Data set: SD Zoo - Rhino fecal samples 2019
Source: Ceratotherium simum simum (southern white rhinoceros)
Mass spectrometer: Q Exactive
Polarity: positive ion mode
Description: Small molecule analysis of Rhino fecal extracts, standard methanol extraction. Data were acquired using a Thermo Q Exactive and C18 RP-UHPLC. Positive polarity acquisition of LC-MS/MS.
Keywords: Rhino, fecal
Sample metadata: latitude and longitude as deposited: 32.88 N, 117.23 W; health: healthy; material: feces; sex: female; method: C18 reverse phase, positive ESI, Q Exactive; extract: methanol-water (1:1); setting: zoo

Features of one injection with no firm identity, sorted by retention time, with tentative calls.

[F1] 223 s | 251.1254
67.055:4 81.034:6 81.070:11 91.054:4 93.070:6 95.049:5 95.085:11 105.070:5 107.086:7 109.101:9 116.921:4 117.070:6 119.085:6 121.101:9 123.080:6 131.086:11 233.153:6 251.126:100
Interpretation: Likely formula C12H20O4 ([M+Na]+, ion C12H20NaO4+). Estimated probability 0.71.
Annotated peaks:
- 251.126: C12H20NaO4+ precursor
- 131.086: C10H11+
- 123.080: C8H11O+
- 121.101: C9H13+
- 119.085: C9H11+
- 117.070: C9H9+
- 109.101: C8H13+
- 107.086: C8H11+
- 105.070: C8H9+
- 95.085: C7H11+
- 95.049: C6H7O+
- 93.070: C7H9+
- 91.054: C7H7+
- 81.070: C6H9+
- 81.034: C5H5O+
- 67.055: C5H7+

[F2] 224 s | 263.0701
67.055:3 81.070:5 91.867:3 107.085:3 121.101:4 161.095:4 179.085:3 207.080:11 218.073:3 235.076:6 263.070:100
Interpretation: Ion formula probably C17H11O3+. Estimated probability 0.71.
Annotated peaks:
- 263.070: C17H11O3+ precursor
- 235.076: C16H11O2+
- 218.073: C16H10O+•
- 207.080: C15H11O+
- 179.085: C14H11+

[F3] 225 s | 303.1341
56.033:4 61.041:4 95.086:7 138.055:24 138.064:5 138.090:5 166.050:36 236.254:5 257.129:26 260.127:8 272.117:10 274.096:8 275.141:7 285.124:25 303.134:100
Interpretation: Likely formula C16H18N2O4 ([M+H]+, ion C16H19N2O4+). Estimated probability 0.85.
Annotated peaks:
- 303.134: C16H19N2O4+ precursor
- 285.124: C16H17N2O3+
- 257.129: C15H17N2O2+
- 166.050: C8H8NO3+
- 138.090: C8H12NO+
- 138.055: C7H8NO2+
- 95.086: C7H11+

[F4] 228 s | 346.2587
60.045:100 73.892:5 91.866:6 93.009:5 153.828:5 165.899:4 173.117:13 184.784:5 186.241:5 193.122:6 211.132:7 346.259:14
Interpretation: Ion formula probably C18H36NO5+. This scan alone may not settle the call. Estimated probability 0.75.
Annotated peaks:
- 346.259: C18H36NO5+ precursor
- 173.117: C9H17O3+
- 60.045: C2H6NO+

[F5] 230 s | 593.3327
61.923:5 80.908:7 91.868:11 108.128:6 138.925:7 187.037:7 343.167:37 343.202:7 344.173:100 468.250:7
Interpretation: Likely formula C33H44N4O6 ([M+H]+, ion C33H45N4O6+). Class: Tetrapyrroles and derivatives. This scan alone may not settle the call. Estimated probability 0.82.
Possible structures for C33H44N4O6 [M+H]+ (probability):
- CCC1=C(C)C(=O)NC1CC1=NC(=Cc2[nH]c(CC3NC(=O)C(CC)C3C)c(C)c2CCC(=O)O)C(CCC(=O)O)=C1C (in silico) (10%)
- CCC=C(C)C(Cc1[nH]c(C=C2N=C(CC3NC(=O)C(C)=C3CC)C(C)=C2CCC(=O)O)c(CCC(=O)O)c1C)NC=O (3%)
- not listed (87%)
Annotated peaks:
- 468.250: C26H34N3O5+
- 344.173: C19H24N2O4+•
- 343.202: C20H27N2O3+
- 343.167: C22H21N3O+•

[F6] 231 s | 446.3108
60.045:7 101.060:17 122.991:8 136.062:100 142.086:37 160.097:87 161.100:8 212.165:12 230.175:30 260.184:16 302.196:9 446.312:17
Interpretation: Ion formula probably C23H44NO7+. Estimated probability 0.54.
Possible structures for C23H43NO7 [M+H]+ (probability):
- CCC1CCC(C)C(OC2C(C)CC(C)C(OC3OCC(C)(O)C(NC)C3O)C2O)O1 (33%)
- not listed (67%)
Annotated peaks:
- 446.312: C23H44NO7+ precursor
- 302.196: C15H28NO5+
- 230.175: C12H24NO3+
- 212.165: C12H22NO2+
- 160.097: C7H14NO3+
- 142.086: C7H12NO2+
- 101.060: C5H9O2+
- 60.045: C2H6NO+

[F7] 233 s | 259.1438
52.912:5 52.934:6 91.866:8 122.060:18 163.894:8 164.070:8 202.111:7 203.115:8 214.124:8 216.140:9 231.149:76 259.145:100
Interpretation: Composition C15H19N2O2+; not identified further. This scan alone may not settle the call. Estimated probability 0.96.
Possible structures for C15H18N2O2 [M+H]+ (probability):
- COc1ccc(N2N=C3CCCCCC3C2=O)cc1 (7%)
- 1-phenyl-3-piperidin-1-ylpyrrolidine-2,5-dione, O=C1CC(N2CCCCC2)C(=O)N1c1ccccc1 (4%)
- not listed (89%)
Annotated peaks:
- 259.145: C15H19N2O2+ precursor
- 231.149: C14H19N2O+
- 164.070: C9H10NO2+
- 122.060: C7H8NO+

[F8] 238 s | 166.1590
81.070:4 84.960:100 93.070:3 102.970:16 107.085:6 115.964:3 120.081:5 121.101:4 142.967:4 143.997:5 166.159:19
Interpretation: Composition C11H20N+; not identified further. Possibly formed in the source. Some main peaks are unassigned, so the spectrum may be mixed.

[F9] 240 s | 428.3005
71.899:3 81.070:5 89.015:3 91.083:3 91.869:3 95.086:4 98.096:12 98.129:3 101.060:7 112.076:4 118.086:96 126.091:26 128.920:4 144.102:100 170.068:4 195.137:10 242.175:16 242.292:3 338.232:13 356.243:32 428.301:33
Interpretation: Ion formula probably C23H42NO6+. Estimated probability 0.70.
Annotated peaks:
- 428.301: C23H42NO6+ precursor
- 356.243: C19H34NO5+
- 338.232: C19H32NO4+
- 242.175: C13H24NO3+
- 195.137: C12H19O2+
- 144.102: C7H14NO2+
- 126.091: C7H12NO+
- 118.086: C5H12NO2+
- 112.076: C6H10NO+
- 101.060: C5H9O2+
- 98.096: C6H12N+
- 95.086: C7H11+
- 81.070: C6H9+

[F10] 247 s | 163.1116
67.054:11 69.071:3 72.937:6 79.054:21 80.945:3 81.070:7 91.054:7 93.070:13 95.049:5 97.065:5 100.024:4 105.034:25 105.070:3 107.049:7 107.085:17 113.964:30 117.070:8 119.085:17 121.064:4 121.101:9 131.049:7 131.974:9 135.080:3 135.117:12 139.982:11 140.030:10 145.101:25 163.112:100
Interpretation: Composition C11H15O+; not identified further. Estimated probability 1.00.
Annotated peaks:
- 163.112: C11H15O+ precursor
- 145.101: C11H13+
- 135.117: C10H15+
- 135.080: C9H11O+
- 121.101: C9H13+
- 121.064: C8H9O+
- 119.085: C9H11+
- 117.070: C9H9+
- 107.085: C8H11+
- 107.049: C7H7O+
- 105.070: C8H9+
- 105.034: C7H5O+
- 97.065: C6H9O+
- 95.049: C6H7O+
- 93.070: C7H9+
- 91.054: C7H7+
- 81.070: C6H9+
- 79.054: C6H7+
- 69.071: C5H9+
- 67.054: C5H7+

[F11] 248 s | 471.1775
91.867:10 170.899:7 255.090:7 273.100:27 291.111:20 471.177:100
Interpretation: Composition C27H28NaO6+; not identified further. This ion alone may not settle the call.

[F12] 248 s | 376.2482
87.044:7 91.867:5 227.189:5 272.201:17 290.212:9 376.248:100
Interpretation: Ion formula probably C22H34NO4+. Estimated probability 0.70.
Annotated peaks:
- 376.248: C22H34NO4+ precursor
- 290.212: C18H28NO2+
- 272.201: C18H26NO+
- 87.044: C4H7O2+

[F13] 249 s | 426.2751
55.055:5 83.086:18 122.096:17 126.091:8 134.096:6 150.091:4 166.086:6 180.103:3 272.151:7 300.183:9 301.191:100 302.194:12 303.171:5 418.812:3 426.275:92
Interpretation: Ion formula probably C25H36N3O3+. Estimated probability 0.69.
Annotated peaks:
- 426.275: C25H36N3O3+ precursor
- 303.171: C17H23N2O3+
- 301.191: C18H25N2O2+
- 166.086: C9H12NO2+
- 134.096: C9H12N+
- 126.091: C7H12NO+
- 122.096: C8H12N+
- 83.086: C6H11+
- 55.055: C4H7+

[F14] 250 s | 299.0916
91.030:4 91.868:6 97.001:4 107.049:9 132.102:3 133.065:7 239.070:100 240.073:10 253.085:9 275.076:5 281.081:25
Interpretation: Likely formula C17H14O5 ([M+H]+, ion C17H15O5+). Estimated probability 0.90.
Possible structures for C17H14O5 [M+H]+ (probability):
- 3-(1,8-dihydroxy-9-oxo-10H-anthracen-2-yl)propanoic acid, O=C(O)CCc1ccc2c(c1O)C(=O)c1c(O)cccc1C2 (13%)
- not listed (87%)
Annotated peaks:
- 281.081: C17H13O4+
- 239.070: C15H11O3+
- 133.065: C9H9O+
- 107.049: C7H7O+

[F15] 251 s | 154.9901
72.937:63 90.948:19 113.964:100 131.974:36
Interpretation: Likely inorganic or metal-containing ion. Estimated probability 0.80.

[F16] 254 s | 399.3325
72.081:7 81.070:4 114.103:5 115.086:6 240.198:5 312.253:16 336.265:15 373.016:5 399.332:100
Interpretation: Likely formula C21H42N4O3 ([M+H]+, ion C21H43N4O3+). Estimated probability 0.86.
Annotated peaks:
- 399.332: C21H43N4O3+ precursor
- 336.265: C19H34N3O2+
- 312.253: C18H34NO3+
- 115.086: C5H11N2O+
- 114.103: C5H12N3+
- 81.070: C6H9+
- 72.081: C4H10N+

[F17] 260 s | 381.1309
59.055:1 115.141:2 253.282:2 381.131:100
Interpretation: Ion formula probably C20H22NaO6+.

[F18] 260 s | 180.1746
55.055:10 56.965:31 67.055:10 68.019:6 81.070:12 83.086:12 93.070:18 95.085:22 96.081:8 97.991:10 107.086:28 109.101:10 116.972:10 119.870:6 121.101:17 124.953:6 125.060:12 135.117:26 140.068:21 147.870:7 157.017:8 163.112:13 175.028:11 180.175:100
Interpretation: Composition C12H22N+; not identified further. Possibly formed in the source. Estimated probability 1.00.
Annotated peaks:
- 180.175: C12H22N+ precursor
- 135.117: C10H15+
- 121.101: C9H13+
- 109.101: C8H13+
- 107.086: C8H11+
- 96.081: C6H10N+
- 95.085: C7H11+
- 93.070: C7H9+
- 83.086: C6H11+
- 81.070: C6H9+
- 67.055: C5H7+
- 55.055: C4H7+

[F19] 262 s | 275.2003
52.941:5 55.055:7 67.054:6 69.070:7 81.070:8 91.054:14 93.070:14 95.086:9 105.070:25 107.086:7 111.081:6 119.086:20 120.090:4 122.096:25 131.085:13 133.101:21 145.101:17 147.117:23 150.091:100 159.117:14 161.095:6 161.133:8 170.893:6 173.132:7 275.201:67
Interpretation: Composition C18H27O2+; not identified further. Estimated probability 1.00.
Annotated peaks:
- 275.201: C18H27O2+ precursor
- 173.132: C13H17+
- 161.133: C12H17+
- 159.117: C12H15+
- 147.117: C11H15+
- 145.101: C11H13+
- 133.101: C10H13+
- 131.085: C10H11+
- 119.086: C9H11+
- 111.081: C7H11O+
- 107.086: C8H11+
- 105.070: C8H9+
- 95.086: C7H11+
- 93.070: C7H9+
- 91.054: C7H7+
- 81.070: C6H9+
- 69.070: C5H9+
- 67.054: C5H7+
- 55.055: C4H7+
